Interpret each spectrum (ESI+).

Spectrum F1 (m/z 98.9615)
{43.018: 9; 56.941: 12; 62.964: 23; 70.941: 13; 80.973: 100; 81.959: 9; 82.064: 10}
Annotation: Reads as inorganic or metal-containing ion. Confidence 0.80.

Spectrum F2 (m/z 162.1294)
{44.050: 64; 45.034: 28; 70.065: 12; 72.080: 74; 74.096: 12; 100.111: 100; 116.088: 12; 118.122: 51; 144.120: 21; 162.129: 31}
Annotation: Precursor loses C2H6O to 116.088. By mass alone: 100.111 C6H14N+, 74.096 C4H12N+, 72.080 C4H10N+, 44.050 C2H6N+. Formula: undetermined. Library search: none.

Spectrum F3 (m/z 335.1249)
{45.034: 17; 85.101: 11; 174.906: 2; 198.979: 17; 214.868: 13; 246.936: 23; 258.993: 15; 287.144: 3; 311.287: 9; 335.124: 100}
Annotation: By mass alone: 85.101 C6H13+, 45.034 C2H5O+. Formula: undetermined. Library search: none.

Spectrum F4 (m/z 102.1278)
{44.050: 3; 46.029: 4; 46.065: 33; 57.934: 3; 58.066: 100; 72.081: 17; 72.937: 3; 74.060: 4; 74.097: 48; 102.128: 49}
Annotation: Precursor loses C2H4 to 74.097, C4H8 to 46.065. Assigned ions: 74.097 C4H12N+, 72.081 C4H10N+, 58.066 C3H8N+, 46.065 C2H8N+. [M+H]+ of C6H15N, probably Triethylamine, CCN(CC)CC. Likely class: Organonitrogen compounds. Confidence 0.80.
Structure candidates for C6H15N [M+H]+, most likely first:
  Triethylamine, CCN(CC)CC: 80%
  not listed: 20%

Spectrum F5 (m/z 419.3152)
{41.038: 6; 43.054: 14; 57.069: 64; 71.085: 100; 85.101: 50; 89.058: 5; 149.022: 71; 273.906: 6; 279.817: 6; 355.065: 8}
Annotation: Ion formula probably C26H43O4+. The call may need more than this one scan. Confidence 0.70.

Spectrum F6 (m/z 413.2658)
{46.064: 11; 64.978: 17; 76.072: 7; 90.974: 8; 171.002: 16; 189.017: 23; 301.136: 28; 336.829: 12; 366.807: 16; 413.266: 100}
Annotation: Composition C24H38NaO4+; not identified further.

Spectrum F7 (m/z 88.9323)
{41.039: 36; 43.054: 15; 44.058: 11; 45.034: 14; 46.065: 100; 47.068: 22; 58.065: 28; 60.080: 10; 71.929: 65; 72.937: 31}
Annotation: Likely iron adduct ion: FeHO2+. Confidence 0.97.

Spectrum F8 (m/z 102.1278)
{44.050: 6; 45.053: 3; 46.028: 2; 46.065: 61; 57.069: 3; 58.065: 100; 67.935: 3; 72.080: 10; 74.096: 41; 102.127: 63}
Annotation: Precursor loses C2H4 to 74.096, C4H8 to 46.065. Peaks explained: 74.096 C4H12N+, 58.065 C3H8N+, 46.065 C2H8N+. [M+H]+ of C6H15N, probably Triethylamine, CCN(CC)CC. Likely class: Organonitrogen compounds. Confidence 0.80.
Structure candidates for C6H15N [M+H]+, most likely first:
  Triethylamine, CCN(CC)CC: 80%
  not listed: 20%

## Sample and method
Organism: Homo sapiens
Mass spectrometer: 6545 Q-TOF LC/MS
Project: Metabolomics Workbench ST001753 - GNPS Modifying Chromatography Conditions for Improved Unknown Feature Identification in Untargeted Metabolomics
Tags: GNPS
Repository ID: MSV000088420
